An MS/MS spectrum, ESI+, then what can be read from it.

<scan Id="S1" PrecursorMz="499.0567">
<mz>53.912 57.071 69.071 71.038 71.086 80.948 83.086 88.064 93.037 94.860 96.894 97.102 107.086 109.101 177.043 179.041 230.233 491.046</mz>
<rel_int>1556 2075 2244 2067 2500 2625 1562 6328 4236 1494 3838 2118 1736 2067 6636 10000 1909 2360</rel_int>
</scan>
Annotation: By mass alone: 109.101 C8H13+, 107.086 C8H11+, 97.102 C7H13+, 83.086 C6H11+, 71.086 C5H11+, 69.071 C5H9+, 57.071 C4H9+. It comes off at 1874 s.

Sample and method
Acquired on: Q Exactive
Study design: Spatial metabolomics of deep-sea mussel gill tissue hosting intracellular symbiotic bacteria. The UPLC-MS/MS assay profiles gill filament extracts from several Bathymodiolus and related mussel species, alongside blanks.
Run type: blank
Dataset: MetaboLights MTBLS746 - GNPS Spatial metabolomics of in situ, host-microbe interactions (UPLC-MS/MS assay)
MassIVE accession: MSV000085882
